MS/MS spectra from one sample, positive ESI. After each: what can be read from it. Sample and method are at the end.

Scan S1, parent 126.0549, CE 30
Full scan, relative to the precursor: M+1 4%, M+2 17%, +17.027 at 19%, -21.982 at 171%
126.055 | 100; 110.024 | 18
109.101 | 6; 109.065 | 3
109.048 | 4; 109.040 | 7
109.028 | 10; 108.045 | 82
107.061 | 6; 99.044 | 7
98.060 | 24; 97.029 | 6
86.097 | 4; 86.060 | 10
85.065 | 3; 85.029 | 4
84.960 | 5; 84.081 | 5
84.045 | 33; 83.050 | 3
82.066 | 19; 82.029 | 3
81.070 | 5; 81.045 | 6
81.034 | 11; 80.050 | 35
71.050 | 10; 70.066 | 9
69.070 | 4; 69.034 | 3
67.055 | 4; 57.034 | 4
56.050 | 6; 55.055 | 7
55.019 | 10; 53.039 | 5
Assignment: Ion C6H8NO2+, likely [M+H]+ of C6H7NO2; structure open. Elutes at 531 s.
Peak assignments: 53.039 = C4H5+ (C2H3NO2 lost); 55.019 = C3H3O+ (C3H5NO lost); 55.055 = C4H7+ (C2HNO2 lost); 56.050 = C3H6N+ (C3H2O2 lost); 57.034 = C3H5O+ (C3H3NO lost); 67.055 = C5H7+ (CHNO2 lost); 70.066 = C4H8N+ (C2O2 lost); 71.050 = C4H7O+ (C2HNO lost); 80.050 = C5H6N+ (CH2O2 lost); 81.034 = C5H5O+ (CH3NO lost); 82.066 = C5H8N+ (CO2 lost); 84.045 = C4H6NO+ (C2H2O lost); 85.029 = C4H5O2+ (C2H3N lost); 97.029 = C5H5O2+ (CH3N lost); 98.060 = C5H8NO+ (CO lost); 99.044 = C5H7O2+ (HCN lost); 108.045 = C6H6NO+ (H2O lost); 109.028 = C6H5O2+ (NH3 lost); 110.024 = C5H4NO2+ (CH4 lost); 126.055 = precursor

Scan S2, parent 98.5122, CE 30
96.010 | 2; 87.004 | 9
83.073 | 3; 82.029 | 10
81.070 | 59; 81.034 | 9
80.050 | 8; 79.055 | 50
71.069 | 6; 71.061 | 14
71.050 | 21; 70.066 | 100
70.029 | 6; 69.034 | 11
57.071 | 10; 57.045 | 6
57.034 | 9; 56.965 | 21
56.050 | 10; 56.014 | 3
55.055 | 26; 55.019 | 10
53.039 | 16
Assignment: No formula scored well. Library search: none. The spectrum may be mixed. Elutes at 531 s.

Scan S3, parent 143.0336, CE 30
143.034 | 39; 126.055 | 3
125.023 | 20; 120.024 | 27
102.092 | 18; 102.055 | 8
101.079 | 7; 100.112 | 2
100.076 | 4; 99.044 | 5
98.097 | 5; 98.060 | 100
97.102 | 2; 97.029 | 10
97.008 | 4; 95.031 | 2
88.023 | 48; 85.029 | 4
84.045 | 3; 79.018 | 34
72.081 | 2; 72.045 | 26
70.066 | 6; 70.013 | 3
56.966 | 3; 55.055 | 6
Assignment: Ion C6H7O4+, likely [M+H]+ of C6H6O4; structure open. Some main peaks are unassigned, so the spectrum may be mixed. The spectrum may be mixed. Elutes at 531 s.

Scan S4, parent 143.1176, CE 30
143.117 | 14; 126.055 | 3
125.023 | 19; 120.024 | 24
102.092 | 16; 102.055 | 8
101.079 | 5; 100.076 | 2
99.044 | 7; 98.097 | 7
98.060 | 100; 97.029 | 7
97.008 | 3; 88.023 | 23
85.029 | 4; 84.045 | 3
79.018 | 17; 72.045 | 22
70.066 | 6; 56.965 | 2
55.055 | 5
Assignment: Ion formula probably C7H15N2O+. The spectrum may be mixed. Elutes at 531 s.
Peak assignments: 55.055 = C4H7+ (C3H8N2O lost); 70.066 = C4H8N+ (C3H7NO lost); 72.045 = C3H6NO+ (C4H9N lost); 98.060 = C5H8NO+ (C2H7N lost); 98.097 = C6H12N+ (CH3NO lost); 102.092 = C5H12NO+ (C2H3N lost); 143.117 = precursor

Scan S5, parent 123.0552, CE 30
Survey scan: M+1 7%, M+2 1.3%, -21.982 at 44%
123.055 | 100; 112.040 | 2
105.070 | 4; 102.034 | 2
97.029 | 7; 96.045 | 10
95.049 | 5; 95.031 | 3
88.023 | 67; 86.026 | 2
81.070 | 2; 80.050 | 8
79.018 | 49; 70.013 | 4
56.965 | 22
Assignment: Ion C6H7N2O+, likely [M+H]+ of C6H6N2O; structure open. Elutes at 532 s.

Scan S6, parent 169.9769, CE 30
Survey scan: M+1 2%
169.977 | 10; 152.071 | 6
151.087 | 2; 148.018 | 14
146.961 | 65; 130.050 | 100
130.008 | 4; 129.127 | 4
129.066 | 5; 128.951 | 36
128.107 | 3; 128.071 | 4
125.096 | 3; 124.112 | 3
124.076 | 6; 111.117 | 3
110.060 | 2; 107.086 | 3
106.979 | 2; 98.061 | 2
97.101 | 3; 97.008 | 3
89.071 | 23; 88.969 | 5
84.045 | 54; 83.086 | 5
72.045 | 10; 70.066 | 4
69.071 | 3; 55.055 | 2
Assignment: Likely iron adduct ion: FeC4H6N2O2+. Elutes at 532 s.

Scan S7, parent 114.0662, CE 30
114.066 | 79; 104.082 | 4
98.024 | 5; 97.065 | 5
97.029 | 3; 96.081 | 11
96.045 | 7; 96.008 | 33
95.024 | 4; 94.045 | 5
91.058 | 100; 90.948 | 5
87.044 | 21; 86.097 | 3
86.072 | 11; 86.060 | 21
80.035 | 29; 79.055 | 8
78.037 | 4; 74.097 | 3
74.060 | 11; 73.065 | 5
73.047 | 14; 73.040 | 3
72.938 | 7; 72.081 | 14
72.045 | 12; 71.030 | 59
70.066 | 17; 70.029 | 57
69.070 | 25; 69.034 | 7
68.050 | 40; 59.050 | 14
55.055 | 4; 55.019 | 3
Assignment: Ion formula probably C4H8N3O+. This spectrum alone may not be enough to confirm it. The spectrum may be mixed. Elutes at 532 s.

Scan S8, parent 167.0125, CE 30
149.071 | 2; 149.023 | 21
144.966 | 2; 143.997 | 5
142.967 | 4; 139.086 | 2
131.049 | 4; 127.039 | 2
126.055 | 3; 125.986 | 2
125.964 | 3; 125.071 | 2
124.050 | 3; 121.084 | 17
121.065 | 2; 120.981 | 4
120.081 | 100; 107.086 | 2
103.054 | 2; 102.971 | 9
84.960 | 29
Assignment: No formula scored well. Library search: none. The spectrum may be mixed. Elutes at 532 s.

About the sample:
Source: Mus musculus
MS platform: Thermo Q Exactive Orbitrap
Treatment: unilateral ischemia-reperfusion (UIR)
Material: kidney
Strain: C57BL/6
Method: positive mode
Time: day 21 after surgery
Sample: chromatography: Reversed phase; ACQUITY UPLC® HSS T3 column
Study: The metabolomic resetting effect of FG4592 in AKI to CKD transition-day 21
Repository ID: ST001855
